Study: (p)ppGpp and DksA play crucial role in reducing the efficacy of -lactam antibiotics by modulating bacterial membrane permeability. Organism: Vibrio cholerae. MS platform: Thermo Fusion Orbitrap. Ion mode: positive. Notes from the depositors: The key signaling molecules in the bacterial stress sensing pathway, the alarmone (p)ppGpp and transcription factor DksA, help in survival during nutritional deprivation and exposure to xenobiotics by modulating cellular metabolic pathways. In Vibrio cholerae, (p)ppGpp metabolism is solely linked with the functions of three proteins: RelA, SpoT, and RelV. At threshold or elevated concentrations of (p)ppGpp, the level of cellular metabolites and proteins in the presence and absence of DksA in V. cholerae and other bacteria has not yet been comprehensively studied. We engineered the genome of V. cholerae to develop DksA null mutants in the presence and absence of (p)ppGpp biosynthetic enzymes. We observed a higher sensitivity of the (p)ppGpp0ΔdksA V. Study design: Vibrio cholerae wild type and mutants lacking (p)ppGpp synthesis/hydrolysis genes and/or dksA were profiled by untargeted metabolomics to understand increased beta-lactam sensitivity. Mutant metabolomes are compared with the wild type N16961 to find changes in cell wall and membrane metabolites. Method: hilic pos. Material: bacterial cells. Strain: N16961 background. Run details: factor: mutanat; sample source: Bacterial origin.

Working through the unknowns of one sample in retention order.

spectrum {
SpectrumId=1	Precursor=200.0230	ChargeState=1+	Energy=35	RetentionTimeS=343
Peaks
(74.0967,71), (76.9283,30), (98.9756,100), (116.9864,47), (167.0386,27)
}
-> Reads as inorganic or metal-containing ion.

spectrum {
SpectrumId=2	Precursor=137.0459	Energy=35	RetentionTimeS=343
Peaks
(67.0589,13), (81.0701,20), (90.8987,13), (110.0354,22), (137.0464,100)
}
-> Ion C5H5N4O+, likely [M+H]+ of C5H4N4O; structure open. The spectrum may be mixed.

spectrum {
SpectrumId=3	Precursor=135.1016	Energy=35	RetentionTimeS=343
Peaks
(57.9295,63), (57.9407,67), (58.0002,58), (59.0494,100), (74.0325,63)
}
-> Ion C6H15O3+, likely [M+H]+ of C6H14O3; structure open. Some main peaks are unassigned, so the spectrum may be mixed.

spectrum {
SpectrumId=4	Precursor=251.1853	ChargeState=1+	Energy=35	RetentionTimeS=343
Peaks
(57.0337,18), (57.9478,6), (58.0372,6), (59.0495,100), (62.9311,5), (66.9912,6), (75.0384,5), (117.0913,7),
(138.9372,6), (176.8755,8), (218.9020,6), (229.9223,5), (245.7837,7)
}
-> Tentatively Tetrapropylene glycol, CC(O)COC(C)COC(C)COC(C)CO (C12H26O5, [M+H]+). A better scan would help confirm this.
Structure candidates for C12H26O5 [M+H]+, most likely first: Tetrapropylene glycol, CC(O)COC(C)COC(C)COC(C)CO (51%); CC(O)COC(C)COCC(C)OCC(C)O (9%); CCC(O)OC(C)COCC(C)OC(O)CC (4%); 1-[2-[2-(2-hydroxypropoxy)propoxy]propoxy]propan-2-ol, CC(O)COCC(C)OCC(C)OCC(C)O (3%); not listed (33%)
Peak formulas, by exact mass: 117.0913 = C6H13O2+; 59.0495 = C3H7O+; 57.0337 = C3H5O+

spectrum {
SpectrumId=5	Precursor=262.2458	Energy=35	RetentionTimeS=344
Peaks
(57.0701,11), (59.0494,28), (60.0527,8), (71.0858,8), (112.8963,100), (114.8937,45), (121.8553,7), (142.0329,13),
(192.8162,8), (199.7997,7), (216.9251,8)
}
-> Ion formula C15H33O3+; adduct and structure open. The selected precursor is its M+1 isotope peak.

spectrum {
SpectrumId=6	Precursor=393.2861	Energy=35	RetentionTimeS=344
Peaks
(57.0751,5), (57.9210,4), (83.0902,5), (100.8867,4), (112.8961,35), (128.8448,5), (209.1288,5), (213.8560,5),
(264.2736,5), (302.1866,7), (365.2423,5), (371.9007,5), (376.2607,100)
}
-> Tentatively CC(C)(C)C(=O)Nc1cc(NC(=O)C(C)(C)C)cc(NC(=O)C(C)(C)C)c1 (C21H33N3O3, [M+NH4]+). Likely class: Benzene and substituted derivatives. A better scan would help confirm this.
Structure candidates for C21H33N3O3 [M+NH4]+, most likely first: CC(C)(C)C(=O)Nc1cc(NC(=O)C(C)(C)C)cc(NC(=O)C(C)(C)C)c1 (61%); N-[3,5-bis(2-methylbutanoylamino)phenyl]-2-methylbutanamide, CCC(C)C(=O)Nc1cc(NC(=O)C(C)CC)cc(NC(=O)C(C)CC)c1 (4%); not listed (35%)
Peak formulas, by exact mass: 376.2607 = C21H34N3O3+ loss of NH3; 209.1288 = C11H17N2O2+

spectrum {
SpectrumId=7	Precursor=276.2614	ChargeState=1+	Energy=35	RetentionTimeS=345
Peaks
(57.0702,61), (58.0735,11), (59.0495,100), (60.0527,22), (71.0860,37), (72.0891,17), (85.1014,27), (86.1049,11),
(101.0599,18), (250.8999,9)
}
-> Ion C16H35O3+, likely [M+H]+ of C16H34O3; structure open. The selected precursor is its M+1 isotope peak.

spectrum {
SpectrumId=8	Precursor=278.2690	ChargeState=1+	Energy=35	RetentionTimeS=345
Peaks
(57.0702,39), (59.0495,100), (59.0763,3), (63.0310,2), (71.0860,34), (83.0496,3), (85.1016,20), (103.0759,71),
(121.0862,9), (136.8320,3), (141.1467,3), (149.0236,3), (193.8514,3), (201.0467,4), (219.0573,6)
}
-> Tentatively 1-[2-(2-methoxyethoxy)ethoxy]decane, CCCCCCCCCCOCCOCCOC or a related isomer (C15H32O3, [M+NH4]+). Likely class: Organooxygen compounds.
Structure candidates for C15H32O3 [M+NH4]+, most likely first: 1-[2-(2-methoxyethoxy)ethoxy]decane, CCCCCCCCCCOCCOCCOC (52%); 2-(1-decoxypropan-2-yloxy)ethanol, CCCCCCCCCCOCC(C)OCCO (4%); not listed (44%)
Peak formulas, by exact mass: 121.0862 = C5H13O3+; 103.0759 = C5H11O2+; 85.1016 = C6H13+; 71.0860 = C5H11+; 59.0495 = C3H7O+; 57.0702 = C4H9+

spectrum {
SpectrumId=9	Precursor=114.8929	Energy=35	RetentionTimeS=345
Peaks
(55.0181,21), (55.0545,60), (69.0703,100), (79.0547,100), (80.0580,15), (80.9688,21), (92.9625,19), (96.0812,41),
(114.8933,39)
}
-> No confident match or formula.

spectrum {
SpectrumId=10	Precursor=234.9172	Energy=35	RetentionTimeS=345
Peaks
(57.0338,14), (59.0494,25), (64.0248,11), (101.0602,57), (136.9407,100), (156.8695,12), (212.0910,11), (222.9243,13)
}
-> Neutral losses: H3PO4 to 136.9407.

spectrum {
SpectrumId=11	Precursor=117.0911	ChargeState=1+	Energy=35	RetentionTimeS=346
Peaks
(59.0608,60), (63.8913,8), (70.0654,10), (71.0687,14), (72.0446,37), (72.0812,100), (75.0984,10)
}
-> Tentative composition C6H13O2+. Possibly formed in the source. Some main peaks are unassigned, so the spectrum may be mixed. The spectrum may be mixed.

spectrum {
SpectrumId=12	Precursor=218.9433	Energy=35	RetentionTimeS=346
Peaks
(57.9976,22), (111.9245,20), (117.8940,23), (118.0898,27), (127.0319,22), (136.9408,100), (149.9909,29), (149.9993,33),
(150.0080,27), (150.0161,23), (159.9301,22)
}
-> Reads as inorganic or metal-containing ion. A better scan would help confirm this.

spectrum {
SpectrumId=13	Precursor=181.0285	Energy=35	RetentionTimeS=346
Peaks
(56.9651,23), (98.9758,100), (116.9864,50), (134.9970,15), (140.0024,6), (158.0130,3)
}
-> Reads as inorganic or metal-containing ion.

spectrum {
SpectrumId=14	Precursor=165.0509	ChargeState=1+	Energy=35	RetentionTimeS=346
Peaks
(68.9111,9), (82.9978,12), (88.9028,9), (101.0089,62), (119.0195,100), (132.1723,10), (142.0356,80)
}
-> Probably not a sample metabolite as such: magnesium adduct ion, MgC6H9N2O2+.

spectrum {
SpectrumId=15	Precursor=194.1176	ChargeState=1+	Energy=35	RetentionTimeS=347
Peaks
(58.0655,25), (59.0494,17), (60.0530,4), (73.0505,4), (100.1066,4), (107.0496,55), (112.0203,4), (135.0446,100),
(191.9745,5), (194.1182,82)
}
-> Ion C11H16NO2+, likely [M]+ of C11H16NO2; structure open.
Structure candidates for C11H16NO2 [M]+, most likely first: (4-carboxyphenyl)methyl-trimethylazanium, C[N+](C)(C)Cc1ccc(C(=O)O)cc1 (55%); (3-carboxyphenyl)methyl-trimethylazanium, C[N+](C)(C)Cc1cccc(C(=O)O)c1 (6%); not listed (39%)
Peak formulas, by exact mass: 194.1182 = C11H16NO2+ (precursor); 135.0446 = C8H7O2+ loss of C3H9N; 107.0496 = C7H7O+ loss of C4H9NO; 59.0494 = C3H7O+; 58.0655 = C3H8N+

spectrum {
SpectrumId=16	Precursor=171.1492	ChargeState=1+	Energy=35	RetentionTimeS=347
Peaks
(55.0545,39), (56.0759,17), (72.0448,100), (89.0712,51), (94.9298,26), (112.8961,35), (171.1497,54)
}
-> Tentatively 3-Cyclohexyl-1,1-dimethylurea, CN(C)C(=O)NC1CCCCC1 (C9H18N2O, [M+H]+).
Structure candidates for C9H18N2O [M+H]+, most likely first: 3-Cyclohexyl-1,1-dimethylurea, CN(C)C(=O)NC1CCCCC1 (60%); N,N,4,4,6-pentamethyl-5,6-dihydro-1,3-oxazin-2-amine, CC1CC(C)(C)N=C(N(C)C)O1 (5%); not listed (35%)
Peak formulas, by exact mass: 171.1497 = C9H19N2O+ (precursor); 89.0712 = C3H9N2O+ loss of C6H10; 72.0448 = C3H6NO+ loss of C6H13N; 55.0545 = C4H7+
